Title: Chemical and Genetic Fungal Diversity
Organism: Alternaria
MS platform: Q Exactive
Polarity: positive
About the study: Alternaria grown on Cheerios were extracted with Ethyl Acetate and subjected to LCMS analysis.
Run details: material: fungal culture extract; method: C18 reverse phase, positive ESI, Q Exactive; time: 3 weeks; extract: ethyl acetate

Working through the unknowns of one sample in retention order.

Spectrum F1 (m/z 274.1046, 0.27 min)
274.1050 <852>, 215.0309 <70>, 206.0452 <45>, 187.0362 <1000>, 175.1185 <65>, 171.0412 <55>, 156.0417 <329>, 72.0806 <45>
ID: Ion formula probably C13H17NNaO4+. (p = 0.51).
Assigned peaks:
  72.0806: C4H10N+
  156.0417: C8H7NNaO+
  171.0412: C9H8NaO2+
  187.0362: C9H8NaO3+ (loss of C4H9NO)
  215.0309: C10H8NaO4+ (loss of C3H9N)
  274.1050: C13H17NNaO4+ (precursor)

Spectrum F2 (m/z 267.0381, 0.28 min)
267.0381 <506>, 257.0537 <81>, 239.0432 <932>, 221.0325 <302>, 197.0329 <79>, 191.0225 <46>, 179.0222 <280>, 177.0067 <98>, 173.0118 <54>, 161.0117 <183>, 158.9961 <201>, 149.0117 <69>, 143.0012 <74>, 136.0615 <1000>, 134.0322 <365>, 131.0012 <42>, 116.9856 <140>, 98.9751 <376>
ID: Likely metal adduct ion. (p = 0.69)

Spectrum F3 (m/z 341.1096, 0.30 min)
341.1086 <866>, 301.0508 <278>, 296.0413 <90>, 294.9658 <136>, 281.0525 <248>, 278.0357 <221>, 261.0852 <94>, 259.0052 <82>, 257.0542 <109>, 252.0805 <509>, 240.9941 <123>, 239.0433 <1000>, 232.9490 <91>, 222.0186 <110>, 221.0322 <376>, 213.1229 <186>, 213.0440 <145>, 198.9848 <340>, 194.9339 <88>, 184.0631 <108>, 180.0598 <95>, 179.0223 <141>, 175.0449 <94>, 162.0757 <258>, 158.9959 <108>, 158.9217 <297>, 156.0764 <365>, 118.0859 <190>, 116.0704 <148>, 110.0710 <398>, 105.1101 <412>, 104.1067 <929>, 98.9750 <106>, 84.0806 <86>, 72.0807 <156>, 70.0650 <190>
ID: Ion formula probably C13H22KN2O6+. This ion alone may not settle the call.

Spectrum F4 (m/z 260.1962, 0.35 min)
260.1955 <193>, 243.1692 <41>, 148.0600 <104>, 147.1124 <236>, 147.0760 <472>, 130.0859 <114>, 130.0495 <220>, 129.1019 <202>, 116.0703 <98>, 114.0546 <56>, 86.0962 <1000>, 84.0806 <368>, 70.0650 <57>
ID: Likely H-Lys-Leu-OH, CC(C)CC(NC(=O)C(N)CCCCN)C(=O)O or a close isomer (C12H25N3O3, [M+H]+). Class: Carboxylic acids and derivatives. (p = 0.73).
Assigned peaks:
  70.0650: C4H8N+
  84.0806: C5H10N+
  86.0962: C5H12N+
  114.0546: C5H8NO2+
  116.0703: C5H10NO2+
  129.1019: C6H13N2O+
  130.0495: C5H8NO3+
  130.0859: C6H12NO2+
  147.0760: C5H11N2O3+
  147.1124: C6H15N2O2+
  243.1692: C12H23N2O3+ (loss of NH3)
  260.1955: C12H26N3O3+ (precursor)
Ranked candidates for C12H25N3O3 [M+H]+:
  0.09 Lysyl-Isoleucine, CCC(C)C(NC(=O)C(N)CCCCN)C(=O)O
  0.05 isoleucyl-lysine, CCC(C)C(N)C(=O)NC(CCCCN)C(=O)O
  0.05 H-Lys-Leu-OH, CC(C)CC(NC(=O)C(N)CCCCN)C(=O)O
  0.03 6-amino-2-(2-aminohexanoylamino)hexanoic acid, CCCCC(N)C(=O)NC(CCCCN)C(=O)O
  0.78 other

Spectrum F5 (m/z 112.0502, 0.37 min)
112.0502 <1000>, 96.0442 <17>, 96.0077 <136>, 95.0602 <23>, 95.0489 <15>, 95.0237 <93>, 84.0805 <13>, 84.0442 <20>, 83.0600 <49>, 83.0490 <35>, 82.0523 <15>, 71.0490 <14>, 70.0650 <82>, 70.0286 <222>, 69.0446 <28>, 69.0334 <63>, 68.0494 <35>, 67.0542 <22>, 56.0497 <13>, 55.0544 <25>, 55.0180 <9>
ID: Ion C4H6N3O+, likely [M+H]+ of C4H5N3O; structure open.

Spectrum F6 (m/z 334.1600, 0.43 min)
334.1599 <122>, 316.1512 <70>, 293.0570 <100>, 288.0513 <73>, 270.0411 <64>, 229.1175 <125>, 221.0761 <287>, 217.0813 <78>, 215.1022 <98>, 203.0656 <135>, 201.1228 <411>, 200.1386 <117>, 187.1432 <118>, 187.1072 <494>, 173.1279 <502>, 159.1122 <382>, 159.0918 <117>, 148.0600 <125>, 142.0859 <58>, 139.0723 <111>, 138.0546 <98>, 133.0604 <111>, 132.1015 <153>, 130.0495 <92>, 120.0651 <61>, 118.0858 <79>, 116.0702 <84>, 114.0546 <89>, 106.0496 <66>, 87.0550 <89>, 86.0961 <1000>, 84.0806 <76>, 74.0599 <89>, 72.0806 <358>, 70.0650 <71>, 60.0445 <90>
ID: Ion C13H24N3O7+, likely [M+H]+ of C13H23N3O7; structure open. Class: Polypeptides. (p = 0.95).
Assigned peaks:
  60.0445: C2H6NO+
  70.0650: C4H8N+
  72.0806: C4H10N+
  74.0599: C3H8NO+
  84.0806: C5H10N+
  86.0961: C5H12N+
  87.0550: C3H7N2O+
  106.0496: C3H8NO3+
  114.0546: C5H8NO2+
  116.0702: C5H10NO2+
  118.0858: C5H12NO2+
  120.0651: C4H10NO3+
  130.0495: C5H8NO3+
  132.1015: C6H14NO2+
  133.0604: C4H9N2O3+
  138.0546: C7H8NO2+
  142.0859: C7H12NO2+
  148.0600: C5H10NO4+
  159.0918: C10H11N2+
  159.1122: C7H15N2O2+
  173.1279: C8H17N2O2+
  187.1072: C8H15N2O3+
  187.1432: C9H19N2O2+
  200.1386: C9H18N3O2+
  201.1228: C9H17N2O3+
  203.0656: C7H11N2O5+
  215.1022: C9H15N2O4+
  217.0813: C8H13N2O5+
  221.0761: C7H13N2O6+
  229.1175: C10H17N2O4+
  334.1599: C13H24N3O7+ (precursor)
Ranked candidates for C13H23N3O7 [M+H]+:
  0.04 Ile-Ser-Asp, CCC(C)C(N)C(=O)NC(CO)C(=O)NC(CC(=O)O)C(=O)O
  0.03 Ile-Asp-Ser, CCC(C)C(N)C(=O)NC(CC(=O)O)C(=O)NC(CO)C(=O)O
  0.03 Leu-Ser-Asp, CC(C)CC(N)C(=O)NC(CO)C(=O)NC(CC(=O)O)C(=O)O
  0.90 other

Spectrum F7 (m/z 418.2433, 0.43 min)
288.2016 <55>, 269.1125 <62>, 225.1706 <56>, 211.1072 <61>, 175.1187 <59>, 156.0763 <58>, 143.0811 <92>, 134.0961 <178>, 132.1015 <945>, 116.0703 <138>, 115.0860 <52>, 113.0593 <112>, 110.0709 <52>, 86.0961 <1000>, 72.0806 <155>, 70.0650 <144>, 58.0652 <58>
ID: Ion formula probably C20H36NO8+. (p = 0.57).
Assigned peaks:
  58.0652: C3H8N+
  70.0650: C4H8N+
  72.0806: C4H10N+
  86.0961: C5H12N+
  113.0593: C6H9O2+
  116.0703: C5H10NO2+
  132.1015: C6H14NO2+
  134.0961: C9H12N+

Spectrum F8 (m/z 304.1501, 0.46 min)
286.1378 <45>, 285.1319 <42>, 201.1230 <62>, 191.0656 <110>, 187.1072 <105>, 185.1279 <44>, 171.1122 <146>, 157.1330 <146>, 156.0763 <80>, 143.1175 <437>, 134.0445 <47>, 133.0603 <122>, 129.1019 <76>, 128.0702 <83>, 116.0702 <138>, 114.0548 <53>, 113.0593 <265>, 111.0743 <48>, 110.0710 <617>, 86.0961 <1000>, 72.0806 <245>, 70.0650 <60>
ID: Ion C12H22N3O6+, likely [M+H]+ of C12H21N3O6; structure open. (p = 0.86).
Assigned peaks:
  70.0650: C4H8N+
  72.0806: C4H10N+
  86.0961: C5H12N+
  110.0710: C5H8N3+
  113.0593: C6H9O2+
  114.0548: C5H8NO2+
  116.0702: C5H10NO2+
  128.0702: C6H10NO2+
  129.1019: C6H13N2O+
  133.0603: C4H9N2O3+
  134.0445: C4H8NO4+
  143.1175: C7H15N2O+
  156.0763: C6H10N3O2+
  157.1330: C8H17N2O+
  171.1122: C8H15N2O2+
  185.1279: C9H17N2O2+
  187.1072: C8H15N2O3+
  191.0656: C6H11N2O5+
  201.1230: C9H17N2O3+

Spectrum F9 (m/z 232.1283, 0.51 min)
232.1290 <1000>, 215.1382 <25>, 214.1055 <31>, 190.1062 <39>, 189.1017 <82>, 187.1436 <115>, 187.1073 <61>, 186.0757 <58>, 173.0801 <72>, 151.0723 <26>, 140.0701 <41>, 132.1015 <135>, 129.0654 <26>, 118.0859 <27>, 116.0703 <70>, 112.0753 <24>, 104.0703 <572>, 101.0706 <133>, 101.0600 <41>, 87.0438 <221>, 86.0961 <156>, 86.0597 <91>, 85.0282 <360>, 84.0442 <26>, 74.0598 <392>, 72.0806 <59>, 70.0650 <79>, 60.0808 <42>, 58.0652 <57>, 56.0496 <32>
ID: Ion C9H18N3O4+, likely [M+H]+ of C9H17N3O4; structure open. Class: Carboxylic acids and derivatives. (p = 0.78).
Assigned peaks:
  56.0496: C3H6N+
  58.0652: C3H8N+
  60.0808: C3H10N+
  70.0650: C4H8N+
  72.0806: C4H10N+
  74.0598: C3H8NO+
  84.0442: C4H6NO+
  85.0282: C4H5O2+
  86.0597: C4H8NO+
  86.0961: C5H12N+
  87.0438: C4H7O2+
  101.0600: C5H9O2+
  101.0706: C4H9N2O+
  104.0703: C4H10NO2+
  112.0753: C6H10NO+
  116.0703: C5H10NO2+
  118.0859: C5H12NO2+
  129.0654: C5H9N2O2+
  132.1015: C6H14NO2+
  140.0701: C7H10NO2+ (loss of C2H8N2O2)
  173.0801: C8H13O4+ (loss of CH5N3)
  186.0757: C8H12NO4+ (loss of CH6N2)
  187.1073: C8H15N2O3+ (loss of CH3NO)
  232.1290: C9H18N3O4+ (precursor)

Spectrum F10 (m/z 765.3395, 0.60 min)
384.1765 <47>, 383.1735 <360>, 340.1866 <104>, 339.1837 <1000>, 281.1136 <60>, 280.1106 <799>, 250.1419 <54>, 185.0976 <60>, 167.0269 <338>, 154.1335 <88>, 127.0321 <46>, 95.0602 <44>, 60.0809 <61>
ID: By mass alone: 154.1335 C8H16N3+, 60.0809 C3H10N+.

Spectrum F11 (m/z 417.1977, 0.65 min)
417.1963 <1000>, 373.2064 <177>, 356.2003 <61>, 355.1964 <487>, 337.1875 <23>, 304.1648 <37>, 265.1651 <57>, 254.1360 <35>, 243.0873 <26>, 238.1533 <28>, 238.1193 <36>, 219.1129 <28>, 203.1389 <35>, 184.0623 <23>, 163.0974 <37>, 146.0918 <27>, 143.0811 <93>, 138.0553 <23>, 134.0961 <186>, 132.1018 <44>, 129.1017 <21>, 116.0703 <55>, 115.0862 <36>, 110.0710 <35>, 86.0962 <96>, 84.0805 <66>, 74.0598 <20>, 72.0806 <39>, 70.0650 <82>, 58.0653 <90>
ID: By mass alone: 163.0974 C8H11N4+, 146.0918 C5H12N3O2+, 143.0811 C6H11N2O2+, 134.0961 C9H12N+, 132.1018 C6H14NO2+, 116.0703 C5H10NO2+, 115.0862 C5H11N2O+, 110.0710 C5H8N3+, 86.0962 C5H12N+, 84.0805 C5H10N+, 72.0806 C4H10N+, 70.0650 C4H8N+, 58.0653 C3H8N+.

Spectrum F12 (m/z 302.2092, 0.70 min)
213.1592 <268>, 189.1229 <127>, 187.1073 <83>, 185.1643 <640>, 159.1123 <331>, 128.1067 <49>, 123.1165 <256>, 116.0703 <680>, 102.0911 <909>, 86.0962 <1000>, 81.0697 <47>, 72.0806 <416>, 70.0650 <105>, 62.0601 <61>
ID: By mass alone: 123.1165 C9H15+, 116.0703 C5H10NO2+, 102.0911 C5H12NO+, 86.0962 C5H12N+, 72.0806 C4H10N+, 70.0650 C4H8N+, 62.0601 C2H8NO+.

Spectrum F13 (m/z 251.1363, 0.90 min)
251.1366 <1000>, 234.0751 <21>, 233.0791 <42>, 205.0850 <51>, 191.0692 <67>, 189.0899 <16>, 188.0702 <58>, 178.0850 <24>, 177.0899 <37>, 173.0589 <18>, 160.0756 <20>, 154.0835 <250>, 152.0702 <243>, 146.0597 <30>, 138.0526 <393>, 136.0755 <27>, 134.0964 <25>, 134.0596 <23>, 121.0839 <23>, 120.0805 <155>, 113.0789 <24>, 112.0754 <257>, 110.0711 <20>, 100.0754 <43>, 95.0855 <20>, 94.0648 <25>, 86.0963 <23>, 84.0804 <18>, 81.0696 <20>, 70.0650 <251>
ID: Ion C11H20N2NaO3+, likely [M+Na]+ of C11H20N2O3; structure open. Class: Carboxylic acids and derivatives. This ion alone may not settle the call. (p = 0.87).
Assigned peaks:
  70.0650: C4H8N+
  81.0696: C6H9+
  84.0804: C5H10N+
  86.0963: C5H12N+
  94.0648: C6H8N+
  95.0855: C7H11+
  100.0754: C5H10NO+
  112.0754: C6H10NO+
  120.0805: C8H10N+
  134.0596: C8H8NO+
  134.0964: C9H12N+
  136.0755: C8H10NO+
  138.0526: C5H9NNaO2+
  146.0597: C9H8NO+
  152.0702: C8H10NO2+ (loss of C3H10NNaO)
  154.0835: C6H13NNaO2+ (loss of C5H7NO)
  160.0756: C10H10NO+ (loss of CH10NNaO2)
  177.0899: C11H13O2+ (loss of H7N2NaO)
  178.0850: C10H12NO2+ (loss of CH8NNaO)
  251.1366: C11H20N2NaO3+ (precursor)

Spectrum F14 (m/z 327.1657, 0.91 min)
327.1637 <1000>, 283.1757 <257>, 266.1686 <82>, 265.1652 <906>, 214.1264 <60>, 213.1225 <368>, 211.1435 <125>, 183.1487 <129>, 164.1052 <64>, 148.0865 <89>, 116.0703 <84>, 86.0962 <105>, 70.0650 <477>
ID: Neutral losses: CO2 to 283.1757. By mass alone: 148.0865 C8H10N3+, 116.0703 C5H10NO2+, 86.0962 C5H12N+, 70.0650 C4H8N+. Ranked ion formulas (unconfirmed): C14H23N4O5+ 0.14.

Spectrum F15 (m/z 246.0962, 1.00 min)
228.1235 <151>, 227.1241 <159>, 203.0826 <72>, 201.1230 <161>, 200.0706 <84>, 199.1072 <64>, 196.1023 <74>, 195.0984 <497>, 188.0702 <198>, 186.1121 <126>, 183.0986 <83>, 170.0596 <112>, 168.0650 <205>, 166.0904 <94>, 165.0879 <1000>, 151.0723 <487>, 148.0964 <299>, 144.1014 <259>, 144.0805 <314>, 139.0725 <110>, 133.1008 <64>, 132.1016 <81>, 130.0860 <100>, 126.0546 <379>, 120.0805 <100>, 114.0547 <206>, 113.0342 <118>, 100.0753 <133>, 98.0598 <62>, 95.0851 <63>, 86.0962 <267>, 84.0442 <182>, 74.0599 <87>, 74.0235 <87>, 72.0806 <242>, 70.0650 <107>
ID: Ion formula probably C10H16NO6+. This ion alone may not settle the call. Some main peaks are unassigned, so the spectrum may be mixed.
